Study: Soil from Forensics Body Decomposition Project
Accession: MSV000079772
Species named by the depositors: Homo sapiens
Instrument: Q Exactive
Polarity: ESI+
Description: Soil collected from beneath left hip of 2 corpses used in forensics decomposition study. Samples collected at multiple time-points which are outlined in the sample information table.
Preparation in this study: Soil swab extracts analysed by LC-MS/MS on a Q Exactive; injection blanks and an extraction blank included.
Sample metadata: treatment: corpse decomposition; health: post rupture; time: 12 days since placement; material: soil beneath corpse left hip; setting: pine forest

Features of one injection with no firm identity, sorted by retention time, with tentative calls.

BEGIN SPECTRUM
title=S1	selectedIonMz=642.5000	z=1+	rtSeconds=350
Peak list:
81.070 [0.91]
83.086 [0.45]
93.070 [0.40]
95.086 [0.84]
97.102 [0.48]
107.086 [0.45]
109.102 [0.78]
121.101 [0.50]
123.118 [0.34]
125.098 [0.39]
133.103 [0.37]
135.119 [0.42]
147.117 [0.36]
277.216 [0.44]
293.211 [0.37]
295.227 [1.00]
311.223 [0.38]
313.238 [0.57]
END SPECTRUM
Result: By mass alone: 147.117 C11H15+, 109.102 C8H13+, 107.086 C8H11+, 97.102 C7H13+, 95.086 C7H11+, 93.070 C7H9+, 83.086 C6H11+, 81.070 C6H9+. No formula scored well. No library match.

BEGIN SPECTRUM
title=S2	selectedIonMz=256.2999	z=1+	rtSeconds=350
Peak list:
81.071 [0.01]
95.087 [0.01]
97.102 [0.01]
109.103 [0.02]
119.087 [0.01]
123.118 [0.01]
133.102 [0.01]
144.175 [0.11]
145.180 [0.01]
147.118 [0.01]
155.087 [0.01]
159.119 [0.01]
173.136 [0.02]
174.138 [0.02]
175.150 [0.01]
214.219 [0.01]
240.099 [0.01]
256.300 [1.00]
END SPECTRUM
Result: The ion is C17H38N+.

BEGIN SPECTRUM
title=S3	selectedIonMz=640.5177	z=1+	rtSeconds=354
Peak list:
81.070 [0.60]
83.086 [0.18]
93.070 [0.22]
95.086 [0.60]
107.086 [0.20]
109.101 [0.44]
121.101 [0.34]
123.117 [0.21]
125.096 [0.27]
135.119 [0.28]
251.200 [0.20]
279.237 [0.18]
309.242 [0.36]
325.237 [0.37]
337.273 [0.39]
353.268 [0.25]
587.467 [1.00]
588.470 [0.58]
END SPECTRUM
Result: Tentative composition C37H70NO7+. This spectrum alone may not be enough to confirm it.
Peaks: 81.070 C6H9+ | 83.086 C6H11+ | 93.070 C7H9+ | 95.086 C7H11+ | 107.086 C8H11+ | 109.101 C8H13+ | 123.117 C9H15+ | 125.096 C8H13O+ | 251.200 C16H27O2+ | 309.242 C19H33O3+ | 325.237 C19H33O4+ | 337.273 C21H37O3+ | 353.268 C21H37O4+ | 587.467 C37H63O5+ (2 H2O + NH3 lost)

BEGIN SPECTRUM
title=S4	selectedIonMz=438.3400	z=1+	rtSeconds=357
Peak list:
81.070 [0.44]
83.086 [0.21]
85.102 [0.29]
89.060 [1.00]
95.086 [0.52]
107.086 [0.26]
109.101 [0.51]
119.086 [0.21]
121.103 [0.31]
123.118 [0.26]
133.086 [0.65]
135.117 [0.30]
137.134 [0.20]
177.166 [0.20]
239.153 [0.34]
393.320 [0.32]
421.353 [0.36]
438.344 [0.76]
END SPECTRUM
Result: Precursor loses CH3NO to 393.320. By mass alone: 135.117 C10H15+, 119.086 C9H11+, 109.101 C8H13+, 107.086 C8H11+, 95.086 C7H11+, 89.060 C4H9O2+, 85.102 C6H13+, 83.086 C6H11+, 81.070 C6H9+. No formula scored well. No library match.

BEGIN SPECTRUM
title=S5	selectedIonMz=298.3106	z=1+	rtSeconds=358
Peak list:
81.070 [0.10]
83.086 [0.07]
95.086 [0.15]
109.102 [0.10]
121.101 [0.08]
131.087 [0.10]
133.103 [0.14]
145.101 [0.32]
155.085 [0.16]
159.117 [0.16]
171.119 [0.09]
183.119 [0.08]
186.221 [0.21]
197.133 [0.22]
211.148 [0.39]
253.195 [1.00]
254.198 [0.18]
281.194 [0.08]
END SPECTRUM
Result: By mass alone: 95.086 C7H11+, 83.086 C6H11+, 81.070 C6H9+. No formula scored well. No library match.

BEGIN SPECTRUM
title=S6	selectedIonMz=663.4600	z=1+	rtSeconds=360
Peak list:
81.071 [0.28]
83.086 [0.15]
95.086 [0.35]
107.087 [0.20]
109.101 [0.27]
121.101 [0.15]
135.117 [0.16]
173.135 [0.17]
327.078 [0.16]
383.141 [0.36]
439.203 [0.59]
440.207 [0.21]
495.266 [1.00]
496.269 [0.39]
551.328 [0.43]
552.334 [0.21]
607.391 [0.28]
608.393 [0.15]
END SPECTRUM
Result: By mass alone: 135.117 C10H15+, 109.101 C8H13+, 95.086 C7H11+, 83.086 C6H11+, 81.071 C6H9+. No formula scored well. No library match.

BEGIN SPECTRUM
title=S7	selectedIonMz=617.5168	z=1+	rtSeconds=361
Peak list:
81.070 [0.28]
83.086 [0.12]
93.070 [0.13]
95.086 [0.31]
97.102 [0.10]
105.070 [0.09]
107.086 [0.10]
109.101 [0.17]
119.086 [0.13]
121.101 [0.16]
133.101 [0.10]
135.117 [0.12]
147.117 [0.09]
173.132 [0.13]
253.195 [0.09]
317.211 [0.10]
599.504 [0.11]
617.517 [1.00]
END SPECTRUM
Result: Tentative formulas, best first: C39H69O5+, score 0.70; C36H73O5S+, score 0.12. The first would be C39H68O5 as [M+H]+. Assuming C39H69O5+: assigned ions: 599.504 C39H67O4+, 317.211 C20H29O3+, 253.195 C19H25+, 173.132 C13H17+, 147.117 C11H15+, 135.117 C10H15+, 133.101 C10H13+, 119.086 C9H11+, 109.101 C8H13+, 107.086 C8H11+, 105.070 C8H9+, 97.102 C7H13+, 95.086 C7H11+, 93.070 C7H9+, 83.086 C6H11+, 81.070 C6H9+. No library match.

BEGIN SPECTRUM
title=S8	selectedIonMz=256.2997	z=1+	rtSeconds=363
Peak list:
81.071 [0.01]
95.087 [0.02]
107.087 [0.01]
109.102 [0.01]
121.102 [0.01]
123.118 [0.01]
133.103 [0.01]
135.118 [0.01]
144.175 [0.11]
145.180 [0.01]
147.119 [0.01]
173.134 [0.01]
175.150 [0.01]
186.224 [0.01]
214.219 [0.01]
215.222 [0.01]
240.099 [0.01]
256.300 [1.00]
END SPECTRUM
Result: The ion is C17H38N+. Likely class: Organonitrogen compounds. This scan alone may not settle the call.
Peaks: 144.175 C9H22N+ | 256.300 C17H38N+ precursor

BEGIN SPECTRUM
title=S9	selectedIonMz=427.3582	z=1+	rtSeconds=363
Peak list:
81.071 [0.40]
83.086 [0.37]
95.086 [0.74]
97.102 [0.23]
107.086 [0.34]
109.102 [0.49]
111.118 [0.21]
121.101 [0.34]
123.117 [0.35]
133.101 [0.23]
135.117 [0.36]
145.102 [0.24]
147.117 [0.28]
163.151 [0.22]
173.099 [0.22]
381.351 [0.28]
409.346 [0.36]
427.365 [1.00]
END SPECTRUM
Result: Tentative formulas, best first: C29H47O2+, score 0.90. Assuming C29H47O2+: fragment formulas: 409.346 C29H45O+, 381.351 C28H45+, 147.117 C11H15+, 145.102 C11H13+, 135.117 C10H15+, 133.101 C10H13+, 123.117 C9H15+, 109.102 C8H13+, 107.086 C8H11+, 97.102 C7H13+, 95.086 C7H11+, 83.086 C6H11+, 81.071 C6H9+. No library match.

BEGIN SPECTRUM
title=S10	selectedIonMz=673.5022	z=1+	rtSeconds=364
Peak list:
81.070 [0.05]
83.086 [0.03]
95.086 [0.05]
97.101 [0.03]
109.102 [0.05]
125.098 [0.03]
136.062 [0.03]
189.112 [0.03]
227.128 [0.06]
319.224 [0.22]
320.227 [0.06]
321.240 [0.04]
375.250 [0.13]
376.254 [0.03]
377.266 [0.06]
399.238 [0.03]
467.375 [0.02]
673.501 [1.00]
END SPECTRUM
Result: Tentative composition C39H70NaO7+.
Peaks: 81.070 C6H9+ | 83.086 C6H11+ | 95.086 C7H11+ | 97.101 C7H13+ | 109.102 C8H13+ | 189.112 C9H17O4+ | 227.128 C12H19O4+ | 319.224 C18H32NaO3+ | 321.240 C18H34NaO3+ | 375.250 C21H36NaO4+ | 377.266 C21H38NaO4+ | 673.501 C39H70NaO7+ precursor

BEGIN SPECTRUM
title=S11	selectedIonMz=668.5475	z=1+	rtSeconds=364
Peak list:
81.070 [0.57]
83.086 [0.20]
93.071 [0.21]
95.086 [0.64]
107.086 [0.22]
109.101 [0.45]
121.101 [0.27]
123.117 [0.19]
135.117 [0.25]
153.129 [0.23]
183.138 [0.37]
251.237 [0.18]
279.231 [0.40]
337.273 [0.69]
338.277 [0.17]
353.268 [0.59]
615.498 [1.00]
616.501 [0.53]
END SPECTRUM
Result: Tentative composition C39H74NO7+.
Peaks: 81.070 C6H9+ | 83.086 C6H11+ | 95.086 C7H11+ | 107.086 C8H11+ | 109.101 C8H13+ | 123.117 C9H15+ | 135.117 C10H15+ | 183.138 C11H19O2+ | 251.237 C17H31O+ | 279.231 C18H31O2+ | 337.273 C21H37O3+ | 353.268 C21H37O4+ | 615.498 C39H67O5+ (2 H2O + NH3 lost)

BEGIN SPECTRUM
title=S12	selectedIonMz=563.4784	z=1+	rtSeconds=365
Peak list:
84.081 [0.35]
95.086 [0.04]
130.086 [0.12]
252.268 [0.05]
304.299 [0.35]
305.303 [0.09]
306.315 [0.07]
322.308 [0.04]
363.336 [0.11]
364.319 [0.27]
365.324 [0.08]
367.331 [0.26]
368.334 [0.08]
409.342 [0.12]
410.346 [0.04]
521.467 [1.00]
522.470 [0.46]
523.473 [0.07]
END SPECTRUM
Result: Tentative composition C34H63N2O4+.
Peaks: 84.081 C5H10N+ | 95.086 C7H11+ | 130.086 C6H12NO2+ | 252.268 C17H34N+ | 304.299 C21H38N+ | 306.315 C21H40N+ | 363.336 C23H43N2O+ | 364.319 C23H42NO2+ | 367.331 C22H43N2O2+ | 409.342 C24H45N2O3+ | 521.467 C32H61N2O3+ (C2H2O lost)

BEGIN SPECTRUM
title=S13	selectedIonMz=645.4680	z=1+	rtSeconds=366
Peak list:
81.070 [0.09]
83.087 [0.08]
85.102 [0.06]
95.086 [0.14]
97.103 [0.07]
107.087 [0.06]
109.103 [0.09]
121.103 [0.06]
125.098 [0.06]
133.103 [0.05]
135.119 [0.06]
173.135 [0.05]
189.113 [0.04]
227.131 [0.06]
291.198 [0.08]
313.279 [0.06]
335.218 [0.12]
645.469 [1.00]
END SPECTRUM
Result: Tentative composition C37H66NaO7+. This scan alone may not settle the call.

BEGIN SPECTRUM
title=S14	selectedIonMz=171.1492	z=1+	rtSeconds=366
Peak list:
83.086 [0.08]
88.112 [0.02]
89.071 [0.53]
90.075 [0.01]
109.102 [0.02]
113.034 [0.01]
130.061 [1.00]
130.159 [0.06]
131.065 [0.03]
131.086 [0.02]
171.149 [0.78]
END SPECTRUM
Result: Ion C9H19N2O+, likely [M+H]+ of C9H18N2O; structure open.

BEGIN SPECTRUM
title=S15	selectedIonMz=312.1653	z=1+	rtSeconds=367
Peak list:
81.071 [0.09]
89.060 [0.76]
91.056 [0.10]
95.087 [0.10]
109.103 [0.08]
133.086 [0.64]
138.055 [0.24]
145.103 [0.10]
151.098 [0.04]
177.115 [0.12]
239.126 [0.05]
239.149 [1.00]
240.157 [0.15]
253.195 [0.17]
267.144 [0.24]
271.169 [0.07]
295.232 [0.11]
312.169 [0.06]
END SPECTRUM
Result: Tentative composition C12H26NO8+. This spectrum alone may not be enough to confirm it.
Peaks: 89.060 C4H9O2+ | 133.086 C6H13O3+ | 151.098 C6H15O4+ | 177.115 C11H15NO+• | 239.149 C10H23O6+ (C2H3NO2 lost) | 267.144 C11H23O7+ (CH3NO lost) | 312.169 C12H26NO8+ precursor

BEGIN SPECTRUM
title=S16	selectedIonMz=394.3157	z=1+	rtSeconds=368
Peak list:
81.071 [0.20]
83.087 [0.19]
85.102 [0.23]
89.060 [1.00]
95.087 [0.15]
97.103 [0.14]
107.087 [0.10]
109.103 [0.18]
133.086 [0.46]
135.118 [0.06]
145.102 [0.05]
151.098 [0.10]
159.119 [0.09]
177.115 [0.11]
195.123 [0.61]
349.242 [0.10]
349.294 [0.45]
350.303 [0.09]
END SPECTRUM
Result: Ion C20H44NO6+, likely [M+NH4]+ of C20H40O6; structure open. Likely class: Carboxylic acids and derivatives.
Peaks: 85.102 C6H13+ | 89.060 C4H9O2+ | 133.086 C6H13O3+ | 135.118 C10H15+ | 145.102 C11H13+ | 177.115 C11H15NO+• | 195.123 C8H19O5+ | 349.294 C19H41O5+ (CH3NO lost)
Ranked candidates for C20H40O6 [M+NH4]+: 11% CCCCCCCCCCCOCCOCCOCCOCCOC=O (in silico) | 3% CCCCCCCCC=COCCOCCOCCOCCOCCO (in silico) | 86% other

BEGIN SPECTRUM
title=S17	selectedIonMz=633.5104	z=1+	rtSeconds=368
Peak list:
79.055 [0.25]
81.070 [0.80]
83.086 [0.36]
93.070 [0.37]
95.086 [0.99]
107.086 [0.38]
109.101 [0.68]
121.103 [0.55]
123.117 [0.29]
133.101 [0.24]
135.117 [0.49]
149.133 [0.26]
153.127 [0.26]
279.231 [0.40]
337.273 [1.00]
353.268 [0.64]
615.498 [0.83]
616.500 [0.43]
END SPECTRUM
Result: [M+H]+ of C39H68O6; a weak lead is CCCCCC=CCC=CCCCCCCCC(=O)OCC(COO)OC(=O)CCCCCCCC=CCC=CCCCCC or something close to it.
Peaks: 79.055 C6H7+ | 81.070 C6H9+ | 83.086 C6H11+ | 93.070 C7H9+ | 95.086 C7H11+ | 107.086 C8H11+ | 109.101 C8H13+ | 123.117 C9H15+ | 133.101 C10H13+ | 135.117 C10H15+ | 149.133 C11H17+ | 153.127 C10H17O+ | 279.231 C18H31O2+ | 337.273 C21H37O3+ | 353.268 C21H37O4+ | 615.498 C39H67O5+ (H2O lost)

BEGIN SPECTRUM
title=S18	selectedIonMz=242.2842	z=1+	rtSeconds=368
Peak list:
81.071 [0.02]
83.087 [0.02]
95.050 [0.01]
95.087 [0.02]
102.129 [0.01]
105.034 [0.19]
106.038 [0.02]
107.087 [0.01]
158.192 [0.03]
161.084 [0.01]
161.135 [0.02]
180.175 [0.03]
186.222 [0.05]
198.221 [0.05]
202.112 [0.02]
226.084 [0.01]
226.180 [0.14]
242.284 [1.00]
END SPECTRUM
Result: Tentative composition C16H36N+. This spectrum alone may not be enough to confirm it.

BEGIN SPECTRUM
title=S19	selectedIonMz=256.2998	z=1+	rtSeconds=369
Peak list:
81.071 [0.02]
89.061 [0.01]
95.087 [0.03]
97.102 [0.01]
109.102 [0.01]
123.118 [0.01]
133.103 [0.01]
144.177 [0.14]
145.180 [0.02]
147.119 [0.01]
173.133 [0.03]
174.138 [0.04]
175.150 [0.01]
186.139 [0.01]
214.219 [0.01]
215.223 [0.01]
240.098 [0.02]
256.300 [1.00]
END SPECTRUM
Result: Tentative composition C17H38N+.

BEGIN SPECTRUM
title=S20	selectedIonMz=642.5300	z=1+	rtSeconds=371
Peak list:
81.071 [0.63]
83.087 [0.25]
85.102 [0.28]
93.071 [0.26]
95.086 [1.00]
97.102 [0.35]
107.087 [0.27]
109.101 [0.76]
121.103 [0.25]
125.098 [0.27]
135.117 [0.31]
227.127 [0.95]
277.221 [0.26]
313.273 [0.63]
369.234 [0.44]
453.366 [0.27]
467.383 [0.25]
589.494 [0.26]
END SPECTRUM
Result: Tentative composition C37H72NO7+.
Peaks: 81.071 C6H9+ | 85.102 C6H13+ | 95.086 C7H11+ | 97.102 C7H13+ | 109.101 C8H13+ | 135.117 C10H15+ | 227.127 C12H19O4+ | 313.273 C19H37O3+

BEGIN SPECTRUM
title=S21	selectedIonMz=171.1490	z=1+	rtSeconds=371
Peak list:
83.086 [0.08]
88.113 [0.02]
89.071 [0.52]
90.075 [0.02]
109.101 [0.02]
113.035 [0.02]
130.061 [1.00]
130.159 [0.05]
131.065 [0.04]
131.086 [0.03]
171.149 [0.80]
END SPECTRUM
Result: Ion C9H19N2O+, likely [M+H]+ of C9H18N2O; structure open.

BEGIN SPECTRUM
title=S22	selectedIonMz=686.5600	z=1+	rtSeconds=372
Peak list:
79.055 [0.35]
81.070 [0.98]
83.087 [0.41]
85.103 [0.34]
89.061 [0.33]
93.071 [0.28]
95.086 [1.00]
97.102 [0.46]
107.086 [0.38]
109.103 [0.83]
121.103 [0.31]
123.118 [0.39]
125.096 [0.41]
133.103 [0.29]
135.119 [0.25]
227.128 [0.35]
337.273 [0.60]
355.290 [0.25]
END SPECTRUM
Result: By mass alone: 107.086 C8H11+, 97.102 C7H13+, 95.086 C7H11+, 81.070 C6H9+, 79.055 C6H7+. No formula scored well. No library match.

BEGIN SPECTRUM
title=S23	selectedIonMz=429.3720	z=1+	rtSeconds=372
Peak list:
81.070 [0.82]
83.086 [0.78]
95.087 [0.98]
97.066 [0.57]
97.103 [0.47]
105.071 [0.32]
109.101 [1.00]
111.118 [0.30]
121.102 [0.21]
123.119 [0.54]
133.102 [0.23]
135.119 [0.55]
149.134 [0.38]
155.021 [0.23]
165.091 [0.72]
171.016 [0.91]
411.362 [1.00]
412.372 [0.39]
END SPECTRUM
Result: Ion C29H49O2+, likely [M+H]+ of C29H48O2; structure open. Likely class: Steroids and steroid derivatives.
Peaks: 81.070 C6H9+ | 83.086 C6H11+ | 105.071 C8H9+ | 109.101 C8H13+ | 111.118 C8H15+ | 133.102 C10H13+ | 165.091 C10H13O2+ | 411.362 C29H47O+ (H2O lost) | 412.372 C29H48O+•
Ranked candidates for C29H48O2 [M+H]+: 35% 6alpha-hydroxystigmast-4-en-3-one, CCC(CCC(C)C1CCC2C3CC(O)C4=CC(=O)CCC4(C)C3CCC12C)C(C)C | 15% CCC(CCC(C)C1CCC2C3C(=O)C=C4CC(O)CCC4(C)C3CCC12C)C(C)C | 50% other

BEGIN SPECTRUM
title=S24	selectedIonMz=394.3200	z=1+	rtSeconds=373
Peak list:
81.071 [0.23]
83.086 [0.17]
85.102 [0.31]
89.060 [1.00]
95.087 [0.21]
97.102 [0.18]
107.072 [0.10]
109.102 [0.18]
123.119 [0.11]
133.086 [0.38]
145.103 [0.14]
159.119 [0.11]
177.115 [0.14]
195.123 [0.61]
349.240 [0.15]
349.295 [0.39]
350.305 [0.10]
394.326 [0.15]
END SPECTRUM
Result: By mass alone: 109.102 C8H13+, 97.102 C7H13+, 89.060 C4H9O2+, 85.102 C6H13+, 83.086 C6H11+. No formula scored well. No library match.

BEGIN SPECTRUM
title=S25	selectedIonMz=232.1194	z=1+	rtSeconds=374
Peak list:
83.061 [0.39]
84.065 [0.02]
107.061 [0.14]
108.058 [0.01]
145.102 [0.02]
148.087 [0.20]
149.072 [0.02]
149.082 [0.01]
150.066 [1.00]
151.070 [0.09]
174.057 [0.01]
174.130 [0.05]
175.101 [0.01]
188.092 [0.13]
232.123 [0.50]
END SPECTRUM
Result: Ion C11H14N5O+, likely [M+H]+ of C11H13N5O; structure open.
Peaks: 83.061 C4H7N2+ | 107.061 C6H7N2+ | 148.087 C8H10N3+ (C3H4N2O lost) | 150.066 C7H8N3O+ (C4H6N2 lost)
